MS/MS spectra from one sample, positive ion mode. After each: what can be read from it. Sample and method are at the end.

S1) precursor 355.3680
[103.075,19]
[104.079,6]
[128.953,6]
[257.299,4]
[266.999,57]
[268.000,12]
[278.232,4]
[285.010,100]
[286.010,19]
Reads as siloxane background ion. tR 30.1 min.

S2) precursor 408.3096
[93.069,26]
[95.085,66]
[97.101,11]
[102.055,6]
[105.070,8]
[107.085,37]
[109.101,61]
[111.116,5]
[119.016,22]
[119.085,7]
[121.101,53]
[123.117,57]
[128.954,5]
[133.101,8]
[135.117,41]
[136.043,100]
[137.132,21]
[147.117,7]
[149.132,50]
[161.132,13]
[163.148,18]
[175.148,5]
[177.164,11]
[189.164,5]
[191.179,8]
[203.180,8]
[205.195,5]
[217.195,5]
Tentative composition C24H42NO4+. This scan alone may not settle the call. tR 28.0 min.

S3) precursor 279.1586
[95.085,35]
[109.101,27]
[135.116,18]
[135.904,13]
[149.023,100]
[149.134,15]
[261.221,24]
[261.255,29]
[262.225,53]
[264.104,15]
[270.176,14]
C16H23O4+; most likely C16H22O4 as [M+H]+. No structure assigned. tR 29.9 min.

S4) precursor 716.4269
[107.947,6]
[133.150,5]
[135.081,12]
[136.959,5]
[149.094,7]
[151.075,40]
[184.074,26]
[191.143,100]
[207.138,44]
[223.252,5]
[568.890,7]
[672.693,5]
Tentative composition C42H58N3O7+. tR 29.0 min.
Possible structures for C42H57N3O7 [M+H]+ (probability): Cc1cc(C(C)(C)C)c(O)c(C)c1Cn1c(=O)n(Cc2c(C)cc(C(C)(C)C)c(O)c2C)c(=O)n(Cc2c(C)c(O)c(C(C)(C)C)c(O)c2C)c1=O (in silico) (0.16); not listed (0.84)

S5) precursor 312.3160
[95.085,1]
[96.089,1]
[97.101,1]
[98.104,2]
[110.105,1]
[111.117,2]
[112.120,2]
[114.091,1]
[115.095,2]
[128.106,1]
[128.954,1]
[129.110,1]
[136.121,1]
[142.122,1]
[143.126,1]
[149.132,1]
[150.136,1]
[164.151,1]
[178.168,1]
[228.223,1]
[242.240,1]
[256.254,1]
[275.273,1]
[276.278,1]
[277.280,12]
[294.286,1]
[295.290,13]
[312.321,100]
Precursor loses NH3 to 295.290, H2O + NH3 to 277.280. Small ions: 111.117 C8H15+, 97.101 C7H13+, 95.085 C7H11+. No formula scored well. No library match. tR 30.1 min.

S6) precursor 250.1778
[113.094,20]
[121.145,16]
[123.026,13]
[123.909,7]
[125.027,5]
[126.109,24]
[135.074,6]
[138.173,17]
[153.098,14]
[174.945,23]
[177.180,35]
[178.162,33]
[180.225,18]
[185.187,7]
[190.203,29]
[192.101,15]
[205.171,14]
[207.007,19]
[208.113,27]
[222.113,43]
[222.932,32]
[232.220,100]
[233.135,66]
Composition C13H25NNaO2+; not identified further. Another ion of the same compound would help confirm this. Much of the strong signal is not assigned to this ion. tR 28.3 min.

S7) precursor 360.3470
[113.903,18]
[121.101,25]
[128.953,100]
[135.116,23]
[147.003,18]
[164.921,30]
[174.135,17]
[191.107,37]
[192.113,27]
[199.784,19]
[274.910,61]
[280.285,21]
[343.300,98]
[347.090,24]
Tentative composition C21H46NO3+. This scan alone may not settle the call. tR 29.7 min.

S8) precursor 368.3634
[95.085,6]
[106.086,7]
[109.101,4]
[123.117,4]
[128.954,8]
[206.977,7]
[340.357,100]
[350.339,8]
Small ions: 106.086 C4H12NO2+, 95.085 C7H11+. No formula scored well. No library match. tR 30.1 min.

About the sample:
Sample origin: Homo sapiens
MS platform: LTQ Orbitrap Velos
Method: lipidomics, positive mode
Treatment: MERS-CoV expressing RFP infection
Time: 12 hours
Material: Calu-3 2B4 cells
Project: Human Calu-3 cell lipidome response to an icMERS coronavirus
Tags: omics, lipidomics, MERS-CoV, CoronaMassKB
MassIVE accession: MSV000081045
